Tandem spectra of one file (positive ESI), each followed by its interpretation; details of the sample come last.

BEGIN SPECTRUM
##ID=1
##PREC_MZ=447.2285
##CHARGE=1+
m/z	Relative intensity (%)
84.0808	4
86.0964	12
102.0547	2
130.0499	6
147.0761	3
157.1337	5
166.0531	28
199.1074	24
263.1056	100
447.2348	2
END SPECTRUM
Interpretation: Probably not a sample metabolite as such: magnesium adduct ion, MgC15H36N4O8Na+. Confidence 0.65. Elutes at 1.4 min.

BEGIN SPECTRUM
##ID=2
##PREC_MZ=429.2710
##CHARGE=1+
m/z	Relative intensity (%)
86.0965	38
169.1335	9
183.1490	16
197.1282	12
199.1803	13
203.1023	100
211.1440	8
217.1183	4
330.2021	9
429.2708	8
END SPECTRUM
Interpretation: Ion C20H37N4O6+, likely [M+H]+ of C20H36N4O6; structure open. Likely class: Polypeptides. Confidence 0.77. Elutes at 1.6 min.
Peaks:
- 86.0965 C5H12N+
- 169.1335 C9H17N2O+
- 183.1490 C10H19N2O+
- 197.1282 C10H17N2O2+
- 199.1803 C11H23N2O+
- 203.1023 C8H15N2O4+
- 211.1440 C11H19N2O2+
- 217.1183 C9H17N2O4+
- 330.2021 C15H28N3O5+ (loss of C5H9NO)
- 429.2708 C20H37N4O6+ (precursor)

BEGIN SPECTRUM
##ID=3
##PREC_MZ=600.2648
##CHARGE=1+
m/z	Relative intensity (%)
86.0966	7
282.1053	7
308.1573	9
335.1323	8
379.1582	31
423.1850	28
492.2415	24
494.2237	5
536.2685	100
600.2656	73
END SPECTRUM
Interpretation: Ion C24H43N5NaO9S+, likely [M+Na]+ of C24H43N5O9S; structure open. This ion alone may not settle the call. Confidence 0.88. Elutes at 1.7 min.
Peaks:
- 86.0966 C5H12N+
- 492.2415 C21H35N5NaO7+
- 536.2685 C23H39N5NaO8+ (loss of CH4OS)
- 600.2656 C24H43N5NaO9S+ (precursor)

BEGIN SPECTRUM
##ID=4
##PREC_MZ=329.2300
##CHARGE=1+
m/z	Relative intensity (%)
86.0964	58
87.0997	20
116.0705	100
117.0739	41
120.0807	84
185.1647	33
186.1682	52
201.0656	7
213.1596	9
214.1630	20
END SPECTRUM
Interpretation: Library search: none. No confident formula. Small ions: 120.0807 C8H10N+, 116.0705 C5H10NO2+, 86.0964 C5H12N+. Commonly read as 120.0807 (phenylalanine immonium), 86.0964 (leucine or isoleucine immonium), though other structures fit. Elutes at 1.8 min.

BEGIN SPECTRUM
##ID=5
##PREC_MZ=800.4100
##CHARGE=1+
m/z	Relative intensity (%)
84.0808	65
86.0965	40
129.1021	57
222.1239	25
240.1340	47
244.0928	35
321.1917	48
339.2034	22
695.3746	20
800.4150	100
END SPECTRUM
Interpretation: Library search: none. No confident formula. Small ions: 129.1021 C6H13N2O+, 86.0965 C5H12N+, 84.0808 C5H10N+. Commonly read as 86.0965 (leucine or isoleucine immonium), 84.0808 (lysine or pipecolate immonium), though other structures fit. Elutes at 1.9 min.

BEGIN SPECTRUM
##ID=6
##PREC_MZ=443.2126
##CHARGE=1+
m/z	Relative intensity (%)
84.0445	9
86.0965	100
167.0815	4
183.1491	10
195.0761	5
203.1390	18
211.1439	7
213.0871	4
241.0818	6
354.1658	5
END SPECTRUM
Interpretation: Best ion formula, uncertain: C19H31N4O8+. Confidence 0.83. Elutes at 1.9 min.
Peaks:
- 84.0445 C4H6NO+
- 86.0965 C5H12N+
- 183.1491 C10H19N2O+
- 195.0761 C9H11N2O3+
- 203.1390 C9H19N2O3+
- 211.1439 C11H19N2O2+
- 241.0818 C10H13N2O5+
- 354.1658 C16H24N3O6+ (loss of C3H7NO2)

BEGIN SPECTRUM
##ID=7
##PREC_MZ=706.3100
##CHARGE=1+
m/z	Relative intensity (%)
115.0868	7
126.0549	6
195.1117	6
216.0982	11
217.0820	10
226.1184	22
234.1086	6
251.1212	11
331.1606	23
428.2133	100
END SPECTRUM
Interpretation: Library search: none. No confident formula. Small ions: 126.0549 C6H8NO2+, 115.0868 C5H11N2O+. Elutes at 2.0 min.

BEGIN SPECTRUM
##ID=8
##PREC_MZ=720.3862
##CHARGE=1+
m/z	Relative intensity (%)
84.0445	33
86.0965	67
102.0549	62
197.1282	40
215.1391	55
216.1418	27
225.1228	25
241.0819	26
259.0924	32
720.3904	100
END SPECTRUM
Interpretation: Ion C32H55N7NaO10+, likely [M+Na]+ of C32H55N7O10; structure open. A better scan would help confirm this. Confidence 0.77. Elutes at 2.0 min.
Peaks:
- 84.0445 C4H6NO+
- 86.0965 C5H12N+
- 102.0549 C4H8NO2+
- 197.1282 C10H17N2O2+
- 215.1391 C10H19N2O3+
- 225.1228 C11H17N2O3+
- 720.3904 C32H55N7NaO10+ (precursor)

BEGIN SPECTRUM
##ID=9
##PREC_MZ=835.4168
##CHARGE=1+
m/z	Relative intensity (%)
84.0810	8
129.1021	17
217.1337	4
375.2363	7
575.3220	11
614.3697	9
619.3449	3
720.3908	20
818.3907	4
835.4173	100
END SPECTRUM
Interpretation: Ion C36H60N8NaO13+, likely [M+Na]+ of C36H60N8O13; structure open. This ion alone may not settle the call. Confidence 0.89. Elutes at 2.1 min.
Peaks:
- 84.0810 C5H10N+
- 129.1021 C6H13N2O+
- 217.1337 C13H17N2O+
- 818.3907 C36H57N7NaO13+ (loss of NH3)
- 835.4173 C36H60N8NaO13+ (precursor)

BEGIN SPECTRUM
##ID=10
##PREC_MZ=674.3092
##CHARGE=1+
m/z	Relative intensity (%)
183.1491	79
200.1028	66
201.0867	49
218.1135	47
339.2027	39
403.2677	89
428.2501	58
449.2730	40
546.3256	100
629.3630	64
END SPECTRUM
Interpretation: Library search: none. Ranked ion formulas (unconfirmed): C38H48N3O4S2+ (89% of fragment height). Elutes at 2.2 min.

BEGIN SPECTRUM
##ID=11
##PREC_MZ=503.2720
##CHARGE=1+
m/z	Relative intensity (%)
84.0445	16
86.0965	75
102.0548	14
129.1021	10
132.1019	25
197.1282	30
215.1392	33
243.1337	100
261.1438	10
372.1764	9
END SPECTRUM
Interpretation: Tentatively CC(C)CC(N)C(=O)NC(CCC(=O)O)C(=O)NC(CCC(=O)O)C(=O)NC(CC(C)C)C(=O)O or a related isomer (C22H38N4O9, [M+H]+). Likely class: Polypeptides. Confidence 0.52. Elutes at 2.2 min.
Possible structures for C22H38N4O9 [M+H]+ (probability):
- CC(C)CC(N)C(=O)NC(CCC(=O)O)C(=O)NC(CCC(=O)O)C(=O)NC(CC(C)C)C(=O)O, p=34%
- none of these, p=66%
Peaks:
- 84.0445 C4H6NO+
- 86.0965 C5H12N+
- 102.0548 C4H8NO2+
- 129.1021 C6H13N2O+
- 132.1019 C6H14NO2+
- 197.1282 C10H17N2O2+
- 215.1392 C10H19N2O3+
- 243.1337 C11H19N2O4+
- 261.1438 C11H21N2O5+
- 372.1764 C16H26N3O7+

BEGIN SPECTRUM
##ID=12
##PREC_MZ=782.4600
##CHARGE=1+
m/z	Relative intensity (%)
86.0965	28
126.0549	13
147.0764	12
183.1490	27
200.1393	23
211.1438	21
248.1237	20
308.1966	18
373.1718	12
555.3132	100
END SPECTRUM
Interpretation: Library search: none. No confident formula. Small ions: 147.0764 C5H11N2O3+, 126.0549 C6H8NO2+, 86.0965 C5H12N+. Commonly read as 86.0965 (leucine or isoleucine immonium), though other structures fit. Elutes at 2.2 min.

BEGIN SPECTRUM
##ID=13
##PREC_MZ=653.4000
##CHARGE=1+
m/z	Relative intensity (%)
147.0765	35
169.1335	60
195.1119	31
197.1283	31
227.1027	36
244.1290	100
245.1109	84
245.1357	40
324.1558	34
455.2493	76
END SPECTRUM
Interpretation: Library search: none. No confident formula. Small ions: 169.1335 C9H17N2O+, 147.0765 C5H11N2O3+. Elutes at 2.3 min.

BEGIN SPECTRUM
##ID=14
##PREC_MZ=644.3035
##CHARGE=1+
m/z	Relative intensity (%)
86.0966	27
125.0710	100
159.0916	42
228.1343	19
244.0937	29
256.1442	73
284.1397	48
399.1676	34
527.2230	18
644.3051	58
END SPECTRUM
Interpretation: Ion C30H42N7O9+, likely [M+H]+ of C30H41N7O9; structure open. Likely class: Polypeptides. A better scan would help confirm this. Confidence 0.93. Elutes at 2.3 min.
Possible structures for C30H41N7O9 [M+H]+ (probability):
- CC(C)C(NC(=O)C(CCC(N)=O)NC(=O)C(CC(=O)O)NC(=O)C(Cc1c[nH]c2ccccc12)NC(=O)C1CCCN1)C(=O)O (in silico), p=18%
- none of these, p=82%
Peaks:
- 86.0966 C5H12N+
- 125.0710 C6H9N2O+
- 159.0916 C10H11N2+
- 228.1343 C10H18N3O3+
- 256.1442 C15H18N3O+
- 284.1397 C16H18N3O2+
- 527.2230 C25H31N6O7+
- 644.3051 C30H42N7O9+ (precursor)

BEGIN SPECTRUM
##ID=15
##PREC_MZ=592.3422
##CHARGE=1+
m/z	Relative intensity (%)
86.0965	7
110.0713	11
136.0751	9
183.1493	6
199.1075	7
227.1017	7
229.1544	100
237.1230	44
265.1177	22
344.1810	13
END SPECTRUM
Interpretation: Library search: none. No confident formula. Small ions: 110.0713 C5H8N3+, 86.0965 C5H12N+. Elutes at 2.5 min.

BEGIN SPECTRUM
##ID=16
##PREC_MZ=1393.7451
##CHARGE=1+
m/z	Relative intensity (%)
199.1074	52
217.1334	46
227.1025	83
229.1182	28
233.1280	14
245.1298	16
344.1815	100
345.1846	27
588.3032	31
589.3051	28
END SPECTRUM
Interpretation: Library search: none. No confident formula. Elutes at 2.8 min.

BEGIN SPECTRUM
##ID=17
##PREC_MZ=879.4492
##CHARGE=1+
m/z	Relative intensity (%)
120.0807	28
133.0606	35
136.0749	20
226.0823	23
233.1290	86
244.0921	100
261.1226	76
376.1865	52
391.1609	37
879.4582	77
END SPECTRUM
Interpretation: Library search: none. No confident formula. Small ions: 120.0807 C8H10N+. Commonly read as 120.0807 (phenylalanine immonium), though other structures fit. Elutes at 2.9 min.

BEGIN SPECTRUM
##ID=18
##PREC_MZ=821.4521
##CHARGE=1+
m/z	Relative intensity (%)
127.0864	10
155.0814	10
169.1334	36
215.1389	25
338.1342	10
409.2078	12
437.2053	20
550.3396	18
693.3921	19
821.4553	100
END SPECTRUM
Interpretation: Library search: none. No confident formula. Small ions: 169.1334 C9H17N2O+, 155.0814 C7H11N2O2+, 127.0864 C6H11N2O+. Elutes at 2.9 min.

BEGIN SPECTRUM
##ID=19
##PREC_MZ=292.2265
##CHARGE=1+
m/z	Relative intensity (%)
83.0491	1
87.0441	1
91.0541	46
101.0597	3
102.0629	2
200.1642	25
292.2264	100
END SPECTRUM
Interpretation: Ion C18H30NO2+, likely [M]+ of C18H30NO2; structure open. Confidence 0.82. Elutes at 3.0 min.
Possible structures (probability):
- C[N+](C)(CCCCCCCCC(=O)O)Cc1ccccc1 as [M]+ (in silico), p=14%
- 11-(benzylamino)undecanoic acid, O=C(O)CCCCCCCCCCNCc1ccccc1 as [M+H]+, p=3%
- none of these, p=83%
Peaks:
- 91.0541 C7H7+
- 101.0597 C5H9O2+
- 200.1642 C11H22NO2+ (loss of C7H8)
- 292.2264 C18H30NO2+ (precursor)

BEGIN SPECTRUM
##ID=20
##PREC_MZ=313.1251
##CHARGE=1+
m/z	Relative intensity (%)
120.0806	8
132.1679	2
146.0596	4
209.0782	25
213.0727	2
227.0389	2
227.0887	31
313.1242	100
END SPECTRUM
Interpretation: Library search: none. Ranked ion formulas (unconfirmed): C13H22NaO7+ (62% of fragment height). Small ions: 120.0806 C8H10N+. Commonly read as 120.0806 (phenylalanine immonium), though other structures fit. Elutes at 3.0 min.

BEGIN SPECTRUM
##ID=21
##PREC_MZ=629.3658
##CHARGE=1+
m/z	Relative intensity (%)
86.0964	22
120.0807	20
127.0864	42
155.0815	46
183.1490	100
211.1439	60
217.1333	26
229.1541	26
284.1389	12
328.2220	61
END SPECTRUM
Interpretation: Tentatively CCC(C)C(NC(=O)C1CCCN1C(=O)C(Cc1ccccc1)NC(=O)C1CCCN1C(=O)CN)C(=O)NC(C(=O)O)C(C)C or a related isomer (C32H48N6O7, [M+H]+). Likely class: Polypeptides. Confidence 0.52. Elutes at 3.0 min.
Possible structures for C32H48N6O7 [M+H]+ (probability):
- CCC(C)C(NC(=O)C1CCCN1C(=O)C(Cc1ccccc1)NC(=O)C1CCCN1C(=O)CN)C(=O)NC(C(=O)O)C(C)C, p=42%
- CC(C)CC(NC(=O)C1CCCN1C(=O)C(Cc1ccccc1)NC(=O)C1CCCN1C(=O)CN)C(=O)NC(C(=O)O)C(C)C (in silico), p=7%
- none of these, p=51%
Peaks:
- 86.0964 C5H12N+
- 120.0807 C8H10N+
- 127.0864 C6H11N2O+
- 155.0815 C7H11N2O2+
- 183.1490 C10H19N2O+
- 211.1439 C11H19N2O2+
- 217.1333 C13H17N2O+
- 229.1541 C11H21N2O3+
- 284.1389 C16H18N3O2+
- 328.2220 C16H30N3O4+

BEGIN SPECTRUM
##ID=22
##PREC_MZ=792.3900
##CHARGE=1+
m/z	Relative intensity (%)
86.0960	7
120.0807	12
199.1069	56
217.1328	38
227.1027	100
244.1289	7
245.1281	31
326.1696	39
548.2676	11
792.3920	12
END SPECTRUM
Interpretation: Best ion formula, uncertain: C40H54N7O10+. This ion alone may not settle the call. Confidence 0.57. Elutes at 3.1 min.
Peaks:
- 86.0960 C5H12N+
- 120.0807 C8H10N+
- 199.1069 C9H15N2O3+
- 217.1328 C13H17N2O+
- 244.1289 C10H18N3O4+
- 245.1281 C14H17N2O2+
- 548.2676 C21H38N7O10+
- 792.3920 C40H54N7O10+ (precursor)

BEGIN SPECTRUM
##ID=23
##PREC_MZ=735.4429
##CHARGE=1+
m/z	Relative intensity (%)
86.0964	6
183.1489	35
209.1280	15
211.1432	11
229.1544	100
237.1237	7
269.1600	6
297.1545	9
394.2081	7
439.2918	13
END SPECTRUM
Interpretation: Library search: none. Ranked ion formulas (unconfirmed): C39H63N2O11+ (93% of fragment height). Small ions: 86.0964 C5H12N+. Elutes at 3.2 min.

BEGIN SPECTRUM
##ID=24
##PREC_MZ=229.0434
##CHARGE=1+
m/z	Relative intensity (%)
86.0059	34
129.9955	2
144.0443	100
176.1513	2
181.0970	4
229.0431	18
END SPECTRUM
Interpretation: Likely Indothiazinone, O=C(c1nccs1)c1c[nH]c2ccccc12 (C12H8N2OS, [M+H]+). Likely class: Indoles and derivatives. Confidence 0.80. Elutes at 4.1 min.
Possible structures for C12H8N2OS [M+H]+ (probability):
- Indothiazinone, O=C(c1nccs1)c1c[nH]c2ccccc12, p=80%
- none of these, p=20%
Peaks:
- 86.0059 C3H4NS+
- 144.0443 C9H6NO+ (piece *C(=O)c1c[nH]c2ccccc12)
- 229.0431 C12H9N2OS+ (precursor)

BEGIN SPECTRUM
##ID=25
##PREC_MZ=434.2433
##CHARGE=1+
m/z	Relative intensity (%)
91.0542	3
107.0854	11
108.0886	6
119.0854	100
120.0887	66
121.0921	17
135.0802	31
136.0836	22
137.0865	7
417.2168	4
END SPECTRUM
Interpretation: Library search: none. Ranked ion formulas (unconfirmed): C26H32N3O3+ (78% of fragment height). If right, neutral C26H31N3O3, [M+H]+. If C26H32N3O3+: fragment formulas: 135.0802 C9H11O+, 119.0854 C9H11+, 107.0854 C8H11+. Elutes at 4.8 min.

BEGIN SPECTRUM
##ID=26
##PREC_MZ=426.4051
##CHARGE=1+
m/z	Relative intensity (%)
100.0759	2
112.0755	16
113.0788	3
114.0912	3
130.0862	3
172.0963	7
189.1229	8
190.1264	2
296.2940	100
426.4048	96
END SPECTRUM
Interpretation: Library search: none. Ranked ion formulas (unconfirmed): C25H52N3O2+ (62% of fragment height). If right, neutral C25H51N3O2, [M+H]+. If C25H52N3O2+: assigned ions: 296.2940 C19H38NO+, 112.0755 C6H10NO+. Elutes at 5.2 min.

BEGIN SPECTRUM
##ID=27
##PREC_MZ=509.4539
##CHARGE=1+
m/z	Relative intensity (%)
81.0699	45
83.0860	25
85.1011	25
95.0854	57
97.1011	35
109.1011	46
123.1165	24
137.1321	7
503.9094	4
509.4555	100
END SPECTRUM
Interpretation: Best ion formula, uncertain: C32H61O4+. Confidence 0.81. Elutes at 5.2 min.
Peaks:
- 81.0699 C6H9+
- 83.0860 C6H11+
- 85.1011 C6H13+
- 95.0854 C7H11+
- 97.1011 C7H13+
- 109.1011 C8H13+
- 123.1165 C9H15+
- 137.1321 C10H17+
- 509.4555 C32H61O4+ (precursor)

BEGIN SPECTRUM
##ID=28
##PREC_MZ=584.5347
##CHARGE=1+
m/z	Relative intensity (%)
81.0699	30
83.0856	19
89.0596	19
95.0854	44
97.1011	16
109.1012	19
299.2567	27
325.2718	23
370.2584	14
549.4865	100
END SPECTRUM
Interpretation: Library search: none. No confident formula. Small ions: 109.1012 C8H13+, 97.1011 C7H13+, 95.0854 C7H11+, 89.0596 C4H9O2+, 83.0856 C6H11+, 81.0699 C6H9+. Commonly read as 89.0596 (polyethylene glycol unit), though other structures fit. Elutes at 5.7 min.

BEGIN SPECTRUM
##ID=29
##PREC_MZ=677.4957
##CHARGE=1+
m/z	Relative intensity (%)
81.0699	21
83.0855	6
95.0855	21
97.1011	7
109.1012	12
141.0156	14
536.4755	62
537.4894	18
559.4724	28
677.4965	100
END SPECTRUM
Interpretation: Best ion formula, uncertain: C38H70NaO8+. Elutes at 5.8 min.
Peaks:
- 81.0699 C6H9+
- 83.0855 C6H11+
- 95.0855 C7H11+
- 97.1011 C7H13+
- 109.1012 C8H13+
- 141.0156 C4H6NaO4+
- 537.4894 C34H65O4+
- 559.4724 C36H63O4+
- 677.4965 C38H70NaO8+ (precursor)

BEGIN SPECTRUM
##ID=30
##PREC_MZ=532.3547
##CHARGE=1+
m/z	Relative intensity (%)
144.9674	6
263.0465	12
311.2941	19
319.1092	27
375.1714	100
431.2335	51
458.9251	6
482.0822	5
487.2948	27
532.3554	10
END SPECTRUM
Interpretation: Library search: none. Ranked ion formulas (unconfirmed): C31H51NO4P+ (76% of fragment height). Neutral losses: C2H7N to 487.2948. Elutes at 5.9 min.

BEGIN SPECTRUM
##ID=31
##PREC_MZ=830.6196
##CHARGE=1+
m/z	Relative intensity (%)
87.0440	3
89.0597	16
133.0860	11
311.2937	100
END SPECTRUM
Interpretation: [M+NH4]+ of C42H84O14; probably CCCCCCCCCCCCCCCCCC(=O)OCCOCCOCCOCCOCCOCCOCCOCCOCCOCCOCCOCCO or a near isomer. Confidence 0.73. Elutes at 5.9 min.
Possible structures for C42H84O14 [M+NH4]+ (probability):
- CCCCCCCCCCCCCCCCCC(=O)OCCOCCOCCOCCOCCOCCOCCOCCOCCOCCOCCOCCO, p=73%
- none of these, p=27%
Peaks:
- 89.0597 C4H9O2+
- 133.0860 C6H13O3+
- 311.2937 C20H39O2+

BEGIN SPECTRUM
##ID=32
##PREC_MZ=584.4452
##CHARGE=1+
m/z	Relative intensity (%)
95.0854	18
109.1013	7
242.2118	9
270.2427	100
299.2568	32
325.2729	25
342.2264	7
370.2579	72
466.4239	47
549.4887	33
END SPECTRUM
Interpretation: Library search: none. No confident formula. Small ions: 109.1013 C8H13+, 95.0854 C7H11+. Elutes at 6.1 min.

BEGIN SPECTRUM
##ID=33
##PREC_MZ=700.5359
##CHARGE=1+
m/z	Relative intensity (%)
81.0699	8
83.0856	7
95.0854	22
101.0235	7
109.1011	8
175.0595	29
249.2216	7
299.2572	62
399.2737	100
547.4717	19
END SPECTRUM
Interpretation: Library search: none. Ranked ion formulas (unconfirmed): C39H74NO9+ (82% of fragment height). If right, neutral C39H73NO9, [M+H]+. If C39H74NO9+: fragments: 547.4717 C35H63O4+, 399.2737 C22H39O6+, 299.2572 C18H35O3+, 249.2216 C17H29O+, 175.0595 C7H11O5+, 109.1011 C8H13+, 101.0235 C4H5O3+, 95.0854 C7H11+, 83.0856 C6H11+, 81.0699 C6H9+. Elutes at 6.2 min.

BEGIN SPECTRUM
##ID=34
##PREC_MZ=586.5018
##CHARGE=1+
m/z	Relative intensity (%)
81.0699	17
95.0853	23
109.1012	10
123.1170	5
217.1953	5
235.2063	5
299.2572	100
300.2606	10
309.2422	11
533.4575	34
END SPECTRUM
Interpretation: Best ion formula, uncertain: C34H68NO6+. Elutes at 6.3 min.
Peaks:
- 81.0699 C6H9+
- 95.0853 C7H11+
- 109.1012 C8H13+
- 123.1170 C9H15+
- 217.1953 C16H25+
- 235.2063 C16H27O+
- 299.2572 C18H35O3+
- 309.2422 C19H33O3+
- 533.4575 C34H61O4+ (loss of 2 H2O + NH3)

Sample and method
Species: Bacillus cereus
Instrument: Q Exactive
Study design: Bacillus cereus AH187 wild type and mutant strains were grown on solid LB medium for 48 h. The design compares mutants with the wild type by untargeted mass spectrometry.
Preparation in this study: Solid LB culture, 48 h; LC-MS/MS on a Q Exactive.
Time: 48 h
Genotype: cesPT mutant
Medium: LB agar
Strain: AH187
Project: Baccereus
Keywords: Bacillus cereus mutants
